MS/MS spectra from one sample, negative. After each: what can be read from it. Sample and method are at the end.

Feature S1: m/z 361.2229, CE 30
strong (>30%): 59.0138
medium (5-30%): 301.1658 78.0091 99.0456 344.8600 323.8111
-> Ion formula probably C18H33O7-. Confidence 0.86. The spectrum may be mixed. RT 6.4 min.
Peak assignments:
- 59.0138: C2H3O2-
- 99.0456: C5H7O2-
- 301.1658: C15H25O6-

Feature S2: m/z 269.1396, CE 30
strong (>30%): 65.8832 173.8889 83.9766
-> Ion formula probably C14H21O5-. This scan alone may not settle the call. The spectrum may be mixed. RT 6.4 min.

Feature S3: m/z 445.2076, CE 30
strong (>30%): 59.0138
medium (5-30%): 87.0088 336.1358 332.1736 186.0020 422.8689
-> The ion is C21H33O10-. This scan alone may not settle the call. Confidence 0.94. The spectrum may be mixed. RT 6.4 min.
Peak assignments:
- 59.0138: C2H3O2-
- 87.0088: C3H3O3-

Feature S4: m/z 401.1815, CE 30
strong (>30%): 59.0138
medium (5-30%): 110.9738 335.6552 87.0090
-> The ion is C19H29O9-. This scan alone may not settle the call. Confidence 0.93. The spectrum may be mixed. RT 6.4 min.
Peak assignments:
- 59.0138: C2H3O2-
- 87.0090: C3H3O3-

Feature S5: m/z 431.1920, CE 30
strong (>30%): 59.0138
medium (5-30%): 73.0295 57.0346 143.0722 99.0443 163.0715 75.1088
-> Ion formula probably C20H31O10-. Confidence 0.65. The spectrum may be mixed. RT 6.4 min.
Peak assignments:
- 57.0346: C3H5O-
- 59.0138: C2H3O2-
- 73.0295: C3H5O2-
- 99.0443: C5H7O2-
- 143.0722: C7H11O3-

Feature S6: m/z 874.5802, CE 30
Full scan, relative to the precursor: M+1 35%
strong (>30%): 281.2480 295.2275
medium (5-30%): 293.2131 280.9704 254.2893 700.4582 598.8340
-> Likely the lipid PC 36:3;O2 (C44H82NO10P, [M+CH3COO]-). This scan alone may not settle the call. Confidence 0.71. RT 6.4 min.
Peak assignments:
- 280.9704: C7H6O10P-
- 281.2480: C18H33O2-
- 293.2131: C18H29O3-
- 295.2275: C18H31O3-

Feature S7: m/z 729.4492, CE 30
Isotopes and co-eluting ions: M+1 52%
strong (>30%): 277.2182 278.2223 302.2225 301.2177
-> C42H66O8P-; most likely C42H67O8P as [M-H]-. No structure assigned. Confidence 0.73. RT 6.4 min.
Peak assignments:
- 277.2182: C18H29O2-
- 301.2177: C20H29O2-
Ranked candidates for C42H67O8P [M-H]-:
- 0.30 CCC=CCC=CCC=CCC=CCC=CCCCC(=O)OC(COC(=O)CCCCCCCC=CCC=CCC=CCC)COP(=O)(O)OC
- 0.06 CCC=CCC=CCC=CCC=CCC=CCCCC(=O)OCC(COP(=O)(O)OC)OC(=O)CCCCCCCC=CCC=CCC=CCC (in silico)
- 0.64 not listed

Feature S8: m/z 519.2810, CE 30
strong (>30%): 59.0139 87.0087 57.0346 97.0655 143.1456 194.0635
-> Ion formula probably C25H43O11-. This ion alone may not settle the call. Confidence 0.55. The spectrum may be mixed. RT 6.4 min.
Peak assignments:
- 57.0346: C3H5O-
- 59.0139: C2H3O2-
- 87.0087: C3H3O3-
- 97.0655: C6H9O-

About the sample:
Instrument: Thermo Orbitrap ID-X Tribrid
Run type: pooled QC
Method: negative mode lipidomics, C18
Sample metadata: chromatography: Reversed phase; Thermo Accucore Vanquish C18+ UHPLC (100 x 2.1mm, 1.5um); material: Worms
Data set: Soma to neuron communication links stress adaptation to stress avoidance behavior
